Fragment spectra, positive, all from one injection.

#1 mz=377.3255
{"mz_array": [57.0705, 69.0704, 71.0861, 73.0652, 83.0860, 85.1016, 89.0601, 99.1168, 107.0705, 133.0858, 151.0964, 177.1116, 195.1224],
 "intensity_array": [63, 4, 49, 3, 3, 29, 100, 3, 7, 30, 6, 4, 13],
 "label": ["C4H9+", "C5H9+", "C5H11+", "", "", "C6H13+", "", "", "C4H11O3+", "", "C6H15O4+", "", "C8H19O5+ loss of C13H26"]}
ID: Tentatively 2-[2-[2-(2-tridecoxyethoxy)ethoxy]ethoxy]ethanol, CCCCCCCCCCCCCOCCOCCOCCOCCO or a related isomer (C21H44O5, [M+H]+). Class: Organooxygen compounds. Elutes at 6.4 min.
Structure candidates for C21H44O5 [M+H]+, most likely first: 2-[2-[2-(2-tridecoxyethoxy)ethoxy]ethoxy]ethanol, CCCCCCCCCCCCCOCCOCCOCCOCCO 0.58 | none of these 0.42

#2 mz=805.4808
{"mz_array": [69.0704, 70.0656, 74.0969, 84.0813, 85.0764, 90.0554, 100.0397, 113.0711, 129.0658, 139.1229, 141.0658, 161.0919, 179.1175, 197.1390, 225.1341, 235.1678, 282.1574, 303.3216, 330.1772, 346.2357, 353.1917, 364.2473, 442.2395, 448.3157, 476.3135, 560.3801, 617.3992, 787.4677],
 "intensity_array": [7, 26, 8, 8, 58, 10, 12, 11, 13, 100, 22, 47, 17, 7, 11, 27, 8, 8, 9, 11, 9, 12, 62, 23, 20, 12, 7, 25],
 "label": ["C5H9+", "C4H8N+", "C4H12N+", "C5H10N+", "C4H9N2+", "C3H8NO2+", "C4H6NO2+", "C5H9N2O+", "C5H9N2O2+", "C8H15N2+", "C6H9N2O2+", "C6H13N2O3+", "C10H15N2O+", "C9H17N4O+", "", "", "", "", "", "C17H28N7O+", "C14H29N2O8+", "C19H32N4O3+•", "", "", "", "", "C27H53N8O8+ loss of C12H12O2", ""]}
ID: C39H65N8O10+; most likely C39H64N8O10 as [M+H]+. No structure assigned. Elutes at 6.4 min.

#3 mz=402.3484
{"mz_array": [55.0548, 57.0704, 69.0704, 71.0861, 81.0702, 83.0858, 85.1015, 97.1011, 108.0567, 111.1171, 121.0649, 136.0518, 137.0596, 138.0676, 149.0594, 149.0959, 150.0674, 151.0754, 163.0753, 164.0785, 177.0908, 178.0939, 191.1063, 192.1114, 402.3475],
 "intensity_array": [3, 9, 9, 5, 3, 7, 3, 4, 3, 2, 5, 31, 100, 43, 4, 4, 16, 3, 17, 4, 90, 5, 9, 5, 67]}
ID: By mass alone: 121.0649 C8H9O+, 83.0858 C6H11+, 69.0704 C5H9+. Elutes at 6.5 min.

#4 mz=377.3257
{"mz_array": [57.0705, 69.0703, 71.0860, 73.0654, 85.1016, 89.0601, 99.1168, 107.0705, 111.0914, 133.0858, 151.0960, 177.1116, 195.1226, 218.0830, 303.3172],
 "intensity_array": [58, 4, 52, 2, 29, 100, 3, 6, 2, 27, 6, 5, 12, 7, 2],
 "label": ["C4H9+", "", "C5H11+", "", "C6H13+", "", "", "C4H11O3+", "", "", "C6H15O4+", "", "C8H19O5+ loss of C13H26", "", ""]}
ID: Tentatively 2-[2-[2-(2-tridecoxyethoxy)ethoxy]ethoxy]ethanol, CCCCCCCCCCCCCOCCOCCOCCOCCO or a related isomer (C21H44O5, [M+H]+). Elutes at 6.5 min.
Structure candidates for C21H44O5 [M+H]+, most likely first: 2-[2-[2-(2-tridecoxyethoxy)ethoxy]ethoxy]ethanol, CCCCCCCCCCCCCOCCOCCOCCOCCO 0.58 | none of these 0.42

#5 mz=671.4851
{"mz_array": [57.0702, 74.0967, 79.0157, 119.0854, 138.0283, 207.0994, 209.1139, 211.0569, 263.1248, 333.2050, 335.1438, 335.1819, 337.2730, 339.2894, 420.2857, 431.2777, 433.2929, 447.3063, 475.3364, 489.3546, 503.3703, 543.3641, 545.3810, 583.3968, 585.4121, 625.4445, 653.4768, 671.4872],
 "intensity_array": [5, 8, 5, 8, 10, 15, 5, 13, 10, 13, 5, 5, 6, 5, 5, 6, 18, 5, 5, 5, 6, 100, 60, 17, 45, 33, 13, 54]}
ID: Precursor loses H2O to 653.4768, C2H6O to 625.4445. By mass alone: 119.0854 C9H11+, 74.0967 C4H12N+. Elutes at 6.6 min.

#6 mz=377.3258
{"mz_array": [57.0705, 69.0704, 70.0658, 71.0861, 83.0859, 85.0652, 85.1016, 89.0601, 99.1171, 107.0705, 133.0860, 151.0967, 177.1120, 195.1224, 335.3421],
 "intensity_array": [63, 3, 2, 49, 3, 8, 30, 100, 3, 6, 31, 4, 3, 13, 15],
 "label": ["C4H9+", "", "", "C5H11+", "", "C5H9O+", "C6H13+", "", "", "C4H11O3+", "", "", "", "C8H19O5+ loss of C13H26", ""]}
ID: Tentatively 2-[2-[2-(2-tridecoxyethoxy)ethoxy]ethoxy]ethanol, CCCCCCCCCCCCCOCCOCCOCCOCCO or a related isomer (C21H44O5, [M+H]+). Class: Organooxygen compounds. Elutes at 6.7 min.
Structure candidates for C21H44O5 [M+H]+, most likely first: 2-[2-[2-(2-tridecoxyethoxy)ethoxy]ethoxy]ethanol, CCCCCCCCCCCCCOCCOCCOCCOCCO 0.58 | none of these 0.42

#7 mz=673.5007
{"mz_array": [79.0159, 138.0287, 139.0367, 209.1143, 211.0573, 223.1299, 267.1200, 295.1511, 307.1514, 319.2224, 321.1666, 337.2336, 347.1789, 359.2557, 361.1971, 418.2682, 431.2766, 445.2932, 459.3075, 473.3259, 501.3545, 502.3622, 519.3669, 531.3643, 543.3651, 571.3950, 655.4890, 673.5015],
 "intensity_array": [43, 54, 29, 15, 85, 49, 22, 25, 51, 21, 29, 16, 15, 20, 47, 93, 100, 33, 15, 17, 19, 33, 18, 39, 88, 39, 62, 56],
 "label": ["C3H4NaO+", "", "C5H8NaO3+", "C10H18NaO3+", "C8H12NaO5+", "C11H20NaO3+", "C12H20NaO5+", "C14H24NaO5+", "C15H24NaO5+", "", "", "", "", "C21H36NaO3+", "", "", "C24H40NaO5+", "C25H42NaO5+", "C26H44NaO5+", "", "C29H50NaO5+ loss of C10H20O2", "C29H51NaO5+•", "C29H52NaO6+ loss of C10H18O", "", "C31H52NaO6+ loss of C8H18O", "", "", "precursor"]}
ID: C39H70NaO7+; most likely C39H70O7 as [M+Na]+. No structure assigned. Another ion of the same compound would help confirm this. Elutes at 6.7 min.

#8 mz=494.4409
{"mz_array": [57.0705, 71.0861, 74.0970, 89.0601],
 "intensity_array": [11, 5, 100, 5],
 "label": ["C4H9+", "C5H11+", "", ""]}
ID: Best ion formula, uncertain: C27H60NO6+. This spectrum alone may not be enough to confirm it. Elutes at 6.7 min.

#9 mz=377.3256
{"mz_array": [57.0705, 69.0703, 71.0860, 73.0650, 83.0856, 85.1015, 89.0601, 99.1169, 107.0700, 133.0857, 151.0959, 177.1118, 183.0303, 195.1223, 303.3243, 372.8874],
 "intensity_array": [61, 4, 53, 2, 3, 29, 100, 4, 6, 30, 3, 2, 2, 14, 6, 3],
 "label": ["C4H9+", "", "C5H11+", "", "", "C6H13+", "", "C7H15+", "C4H11O3+", "", "", "", "", "C8H19O5+ loss of C13H26", "", ""]}
ID: Tentatively 2-[2-[2-(2-tridecoxyethoxy)ethoxy]ethoxy]ethanol, CCCCCCCCCCCCCOCCOCCOCCOCCO or a related isomer (C21H44O5, [M+H]+). Elutes at 6.8 min.
Structure candidates for C21H44O5 [M+H]+, most likely first: 2-[2-[2-(2-tridecoxyethoxy)ethoxy]ethoxy]ethanol, CCCCCCCCCCCCCOCCOCCOCCOCCO 0.58 | none of these 0.42

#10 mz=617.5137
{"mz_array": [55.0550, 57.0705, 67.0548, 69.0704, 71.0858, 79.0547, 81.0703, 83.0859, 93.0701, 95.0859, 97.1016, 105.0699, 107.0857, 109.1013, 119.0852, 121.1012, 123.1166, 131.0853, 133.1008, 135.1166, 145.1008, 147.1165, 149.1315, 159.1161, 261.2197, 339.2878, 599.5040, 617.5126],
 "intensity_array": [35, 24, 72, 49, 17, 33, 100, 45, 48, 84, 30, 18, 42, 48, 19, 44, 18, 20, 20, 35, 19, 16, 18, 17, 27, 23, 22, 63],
 "label": ["C4H7+", "C4H9+", "C5H7+", "C5H9+", "C5H11+", "C6H7+", "C6H9+", "C6H11+", "C7H9+", "C7H11+", "C7H13+", "C8H9+", "C8H11+", "C8H13+", "C9H11+", "C9H13+", "C9H15+", "C10H11+", "C10H13+", "C10H15+", "C11H13+", "C11H15+", "", "C12H15+", "", "", "C39H67O4+ loss of H2O", "precursor"]}
ID: Best ion formula, uncertain: C39H69O5+. Elutes at 6.8 min.

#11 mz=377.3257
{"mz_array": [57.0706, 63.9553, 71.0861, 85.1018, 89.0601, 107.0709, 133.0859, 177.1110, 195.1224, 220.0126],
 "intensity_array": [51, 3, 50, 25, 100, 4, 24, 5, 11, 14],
 "label": ["C4H9+", "", "C5H11+", "C6H13+", "", "", "", "", "C8H19O5+ loss of C13H26", ""]}
ID: Tentatively 2-[2-[2-(2-tridecoxyethoxy)ethoxy]ethoxy]ethanol, CCCCCCCCCCCCCOCCOCCOCCOCCO or a related isomer (C21H44O5, [M+H]+). Class: Organooxygen compounds. Elutes at 6.9 min.
Structure candidates for C21H44O5 [M+H]+, most likely first: 2-[2-[2-(2-tridecoxyethoxy)ethoxy]ethoxy]ethanol, CCCCCCCCCCCCCOCCOCCOCCOCCO 0.58 | none of these 0.42

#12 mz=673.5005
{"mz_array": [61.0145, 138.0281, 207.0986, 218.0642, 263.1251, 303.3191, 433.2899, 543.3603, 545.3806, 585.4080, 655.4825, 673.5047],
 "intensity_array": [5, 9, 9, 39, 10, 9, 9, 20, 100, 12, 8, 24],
 "label": ["", "", "C10H16NaO3+", "", "C13H20NaO4+", "", "", "", "C31H54NaO6+ loss of C8H16O", "", "", "precursor"]}
ID: Best ion formula, uncertain: C39H70NaO7+. Elutes at 6.9 min.

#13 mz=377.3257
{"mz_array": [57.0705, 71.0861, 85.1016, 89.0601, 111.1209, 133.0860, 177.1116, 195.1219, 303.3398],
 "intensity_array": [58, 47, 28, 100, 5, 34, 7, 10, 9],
 "label": ["C4H9+", "C5H11+", "C6H13+", "", "", "", "", "C8H19O5+ loss of C13H26", ""]}
ID: Tentatively 2-[2-[2-(2-tridecoxyethoxy)ethoxy]ethoxy]ethanol, CCCCCCCCCCCCCOCCOCCOCCOCCO or a related isomer (C21H44O5, [M+H]+). Elutes at 6.9 min.
Structure candidates for C21H44O5 [M+H]+, most likely first: 2-[2-[2-(2-tridecoxyethoxy)ethoxy]ethoxy]ethanol, CCCCCCCCCCCCCOCCOCCOCCOCCO 0.58 | none of these 0.42

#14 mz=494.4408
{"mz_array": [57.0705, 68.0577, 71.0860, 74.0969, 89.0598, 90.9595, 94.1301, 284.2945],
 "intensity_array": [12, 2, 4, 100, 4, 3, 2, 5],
 "label": ["C4H9+", "", "C5H11+", "", "", "", "", ""]}
ID: Best ion formula, uncertain: C27H60NO6+. This spectrum alone may not be enough to confirm it. Elutes at 7.0 min.

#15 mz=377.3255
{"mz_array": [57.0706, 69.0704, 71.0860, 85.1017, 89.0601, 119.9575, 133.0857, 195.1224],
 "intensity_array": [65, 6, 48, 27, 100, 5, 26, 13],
 "label": ["C4H9+", "C5H9+", "C5H11+", "C6H13+", "", "", "", "C8H19O5+ loss of C13H26"]}
ID: Tentatively 2-[2-[2-(2-tridecoxyethoxy)ethoxy]ethoxy]ethanol, CCCCCCCCCCCCCOCCOCCOCCOCCO or a related isomer (C21H44O5, [M+H]+). Class: Organooxygen compounds. Elutes at 7.0 min.
Structure candidates for C21H44O5 [M+H]+, most likely first: 2-[2-[2-(2-tridecoxyethoxy)ethoxy]ethoxy]ethanol, CCCCCCCCCCCCCOCCOCCOCCOCCO 0.58 | none of these 0.42

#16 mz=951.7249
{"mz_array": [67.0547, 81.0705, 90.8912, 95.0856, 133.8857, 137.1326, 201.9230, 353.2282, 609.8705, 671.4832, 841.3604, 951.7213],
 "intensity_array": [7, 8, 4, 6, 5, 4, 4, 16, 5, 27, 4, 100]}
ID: By mass alone: 137.1326 C10H17+, 95.0856 C7H11+, 67.0547 C5H7+. Elutes at 7.1 min.

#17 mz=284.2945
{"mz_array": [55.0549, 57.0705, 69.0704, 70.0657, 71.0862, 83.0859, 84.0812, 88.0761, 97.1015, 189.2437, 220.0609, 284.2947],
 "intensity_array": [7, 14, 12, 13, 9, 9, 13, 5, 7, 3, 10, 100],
 "label": ["C4H7+", "C4H9+", "C5H9+", "C4H8N+", "C5H11+", "C6H11+", "C5H10N+", "C4H10NO+ loss of C14H28", "C7H13+ loss of C11H25NO", "", "", "precursor"]}
ID: C18H38NO+; most likely C18H37NO as [M+H]+. No structure assigned. Elutes at 7.1 min.
Structure candidates for C18H37NO [M+H]+, most likely first: N-octadecylidenehydroxylamine, CCCCCCCCCCCCCCCCCC=NO 0.18 | none of these 0.82

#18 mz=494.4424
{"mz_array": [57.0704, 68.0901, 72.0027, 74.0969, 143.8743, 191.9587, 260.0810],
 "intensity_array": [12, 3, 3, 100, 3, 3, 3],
 "label": ["C4H9+", "", "", "C4H12N+", "", "", ""]}
ID: Best ion formula, uncertain: C28H56N5O2+. Elutes at 7.1 min.
Structure candidates for C28H55N5O2 [M+H]+, most likely first: impacarzine, CCCCCCCCCCCCCCN1CCN(CCN2CCN(C(=O)N(CC)CC)CC2)C1=O 0.30 | none of these 0.70

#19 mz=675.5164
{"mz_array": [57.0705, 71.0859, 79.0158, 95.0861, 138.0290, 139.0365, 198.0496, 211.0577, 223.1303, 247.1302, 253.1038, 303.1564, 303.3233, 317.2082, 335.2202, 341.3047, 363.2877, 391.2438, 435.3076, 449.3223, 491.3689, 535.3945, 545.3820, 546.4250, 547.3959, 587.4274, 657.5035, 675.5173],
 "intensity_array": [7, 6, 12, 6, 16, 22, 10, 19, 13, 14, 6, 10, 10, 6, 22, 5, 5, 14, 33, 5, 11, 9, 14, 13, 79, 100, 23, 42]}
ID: Ranked ion formulas (unconfirmed): C39H72NaO7+, score 0.73. The first would be C39H72O7 as [M+Na]+. Assuming C39H72NaO7+: peaks explained: 587.4274 C34H60NaO6+, 547.3959 C31H56NaO6+, 545.3820 C31H54NaO6+, 435.3076 C24H44NaO5+, 363.2877 C21H40NaO3+, 341.3047 C21H41O3+, 335.2202 C18H32NaO4+, 317.2082 C18H30NaO3+, 303.1564 C16H24NaO4+, 247.1302 C13H20NaO3+, 223.1303 C11H20NaO3+, 211.0577 C8H12NaO5+, 139.0365 C5H8NaO3+, 95.0861 C7H11+, 79.0158 C3H4NaO+, 71.0859 C5H11+, 57.0705 C4H9+. Elutes at 7.2 min.

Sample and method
Species: Streptomyces sp.
Acquired on: Q Exactive HF
Title: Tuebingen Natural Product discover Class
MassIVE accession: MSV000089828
